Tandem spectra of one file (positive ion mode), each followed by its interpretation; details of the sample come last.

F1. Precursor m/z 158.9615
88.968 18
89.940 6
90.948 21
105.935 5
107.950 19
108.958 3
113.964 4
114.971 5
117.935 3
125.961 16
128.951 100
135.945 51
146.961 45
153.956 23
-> Likely inorganic or metal-containing ion. (p = 0.80). Retention time: 1.3 min.

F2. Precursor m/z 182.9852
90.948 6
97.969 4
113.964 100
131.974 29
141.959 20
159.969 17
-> Likely inorganic or metal-containing ion. (p = 0.80). Retention time: 1.3 min.

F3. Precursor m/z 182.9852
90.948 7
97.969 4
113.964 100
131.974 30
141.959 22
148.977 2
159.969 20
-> Likely inorganic or metal-containing ion. (p = 0.80). Retention time: 1.4 min.

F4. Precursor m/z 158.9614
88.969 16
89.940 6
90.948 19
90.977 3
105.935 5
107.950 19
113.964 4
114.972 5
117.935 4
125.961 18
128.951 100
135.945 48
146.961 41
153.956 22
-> Likely inorganic or metal-containing ion. (p = 0.80). Retention time: 1.5 min.

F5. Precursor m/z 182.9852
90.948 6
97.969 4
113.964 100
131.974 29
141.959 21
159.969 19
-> Likely inorganic or metal-containing ion. (p = 0.80). Retention time: 1.5 min.

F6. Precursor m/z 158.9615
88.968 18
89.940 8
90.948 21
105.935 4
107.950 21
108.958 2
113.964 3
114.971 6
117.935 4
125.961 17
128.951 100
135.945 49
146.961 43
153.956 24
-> Likely inorganic or metal-containing ion. (p = 0.80). Retention time: 1.6 min.

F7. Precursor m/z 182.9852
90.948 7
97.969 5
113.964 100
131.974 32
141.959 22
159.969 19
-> Likely inorganic or metal-containing ion. (p = 0.80). Retention time: 1.6 min.

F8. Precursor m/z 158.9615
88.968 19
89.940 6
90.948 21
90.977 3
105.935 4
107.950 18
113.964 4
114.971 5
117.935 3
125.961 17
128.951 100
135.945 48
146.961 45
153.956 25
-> Likely inorganic or metal-containing ion. (p = 0.80). Retention time: 1.7 min.

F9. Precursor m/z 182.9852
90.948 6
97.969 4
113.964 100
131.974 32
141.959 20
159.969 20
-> Likely inorganic or metal-containing ion. (p = 0.80). Retention time: 1.7 min.

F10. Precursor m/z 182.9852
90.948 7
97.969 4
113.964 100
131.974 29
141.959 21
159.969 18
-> Likely inorganic or metal-containing ion. (p = 0.80). Retention time: 1.9 min.

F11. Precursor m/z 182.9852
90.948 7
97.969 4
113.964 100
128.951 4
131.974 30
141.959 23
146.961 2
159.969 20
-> Likely inorganic or metal-containing ion. (p = 0.80). Retention time: 1.9 min.

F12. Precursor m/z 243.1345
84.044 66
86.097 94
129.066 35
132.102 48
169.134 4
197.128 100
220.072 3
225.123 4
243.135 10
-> Fragments: 197.128 C10H17N2O2+, 132.102 C6H14NO2+, 86.097 C5H12N+, 84.044 C4H6NO+. C11H19N2O4+; most likely C11H18N2O4 as [M+H]+. No structure assigned. Likely class: Carboxylic acids and derivatives. (p = 0.84). Retention time: 2.0 min.
Possible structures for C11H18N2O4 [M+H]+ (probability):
7% 3-(5-butan-2-yl-3,6-dioxopiperazin-2-yl)propanoic acid, CCC(C)C1NC(=O)C(CCC(=O)O)NC1=O
6% PyroglutamylIsoleucine, CCC(C)C(NC(=O)C1CCC(=O)N1)C(=O)O
5% Pyroglutamylleucine, CC(C)CC(NC(=O)C1CCC(=O)N1)C(=O)O
82% something else

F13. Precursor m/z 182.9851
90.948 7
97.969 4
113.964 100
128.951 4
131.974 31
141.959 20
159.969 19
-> Likely inorganic or metal-containing ion. (p = 0.80). Retention time: 2.0 min.

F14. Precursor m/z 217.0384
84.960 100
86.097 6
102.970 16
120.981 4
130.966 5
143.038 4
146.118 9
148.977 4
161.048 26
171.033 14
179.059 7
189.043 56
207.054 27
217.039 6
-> Likely calcium adduct ion: CaC7H13O5+. (p = 0.66). Retention time: 2.1 min.

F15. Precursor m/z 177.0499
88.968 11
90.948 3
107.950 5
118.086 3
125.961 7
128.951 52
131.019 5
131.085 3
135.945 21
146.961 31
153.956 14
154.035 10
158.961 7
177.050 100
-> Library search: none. No confident formula. Retention time: 2.1 min.

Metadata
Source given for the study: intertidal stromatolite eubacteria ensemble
Instrument: Q Exactive
Preparation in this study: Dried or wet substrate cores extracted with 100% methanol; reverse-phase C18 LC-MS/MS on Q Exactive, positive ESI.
Time: day 2
Core depth: middle
Method: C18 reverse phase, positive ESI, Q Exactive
Material: stromatolite substrate core
Setting: Middle of pool
Extract: methanol (100%)
Dataset: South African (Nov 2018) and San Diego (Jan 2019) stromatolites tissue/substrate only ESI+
